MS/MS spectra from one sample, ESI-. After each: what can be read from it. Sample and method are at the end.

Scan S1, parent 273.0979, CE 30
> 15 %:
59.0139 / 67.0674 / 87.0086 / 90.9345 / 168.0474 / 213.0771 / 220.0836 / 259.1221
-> Ion formula probably C12H17O7-. The spectrum may be mixed. RT = 1066 s

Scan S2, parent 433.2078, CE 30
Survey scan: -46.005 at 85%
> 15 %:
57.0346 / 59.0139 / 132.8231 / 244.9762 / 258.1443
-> Ion formula C20H33O10-; adduct and structure open. This scan alone may not settle the call. RT = 1066 s.
Assigned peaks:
  m/z 57.0346 C3H5O-
  m/z 59.0139 C2H3O2-

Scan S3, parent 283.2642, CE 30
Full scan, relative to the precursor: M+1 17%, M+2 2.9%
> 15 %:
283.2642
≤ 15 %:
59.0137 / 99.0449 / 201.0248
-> Ion formula probably C18H35O2-. Possibly formed in the source. RT = 1067 s.
Assigned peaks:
  m/z 59.0137 C2H3O2-
  m/z 99.0449 C5H7O2- (loss of C13H28)
  m/z 283.2642 C18H35O2- (precursor)

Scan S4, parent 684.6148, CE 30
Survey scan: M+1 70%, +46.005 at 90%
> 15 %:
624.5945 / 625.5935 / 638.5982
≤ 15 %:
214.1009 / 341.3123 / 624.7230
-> A weak lead: Cer 39:0;O3, C39H79NO4, [M+CH3COO]-. This scan alone may not settle the call. RT = 1067 s.
Assigned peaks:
  m/z 624.5945 C39H78NO4- (loss of C2H4O2)

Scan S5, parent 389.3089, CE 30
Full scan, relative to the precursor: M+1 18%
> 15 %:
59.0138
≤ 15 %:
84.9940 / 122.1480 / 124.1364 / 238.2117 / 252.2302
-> Tentative formulas, best first: C22H45O3S- (50% of fragment height). RT = 1067 s

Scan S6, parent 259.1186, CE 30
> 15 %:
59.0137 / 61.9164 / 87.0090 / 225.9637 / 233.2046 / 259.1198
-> Ion formula probably C12H19O6-. RT = 1067 s.
Assigned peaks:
  m/z 59.0137 C2H3O2-
  m/z 87.0090 C3H3O3- (loss of C9H16O3)
  m/z 259.1198 C12H19O6- (precursor)
Possible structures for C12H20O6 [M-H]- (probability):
  8-[(2S,4S)-2,4-dihydroxy-3-oxooxolan-2-yl]octanoic acid, O=C(O)CCCCCCCC1(O)OCC(O)C1=O (18%)
  CC(=O)OCCCC(O)CC1CC(O)CC(=O)O1 (8%)
  none of these (74%)

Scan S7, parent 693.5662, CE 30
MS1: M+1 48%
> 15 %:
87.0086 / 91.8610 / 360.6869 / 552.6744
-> Reads as inorganic or metal-containing ion. RT = 1067 s

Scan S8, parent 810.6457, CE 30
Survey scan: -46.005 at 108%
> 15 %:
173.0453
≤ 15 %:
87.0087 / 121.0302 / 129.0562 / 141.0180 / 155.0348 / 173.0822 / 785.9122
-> Unknown. RT = 1067 s

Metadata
Sample origin: Caenorhabditis elegans
Instrument: Thermo Orbitrap ID-X Tribrid
Preparation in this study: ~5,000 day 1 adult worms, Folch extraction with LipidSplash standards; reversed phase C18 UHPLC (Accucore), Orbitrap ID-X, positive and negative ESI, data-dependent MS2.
Run details: material: whole worms (day 1 adults); medium: NGM plates with OP50, 51 mM NaCl; genotype: wild type; time: day 1 adult; method: negative mode lipidomics, C18
Data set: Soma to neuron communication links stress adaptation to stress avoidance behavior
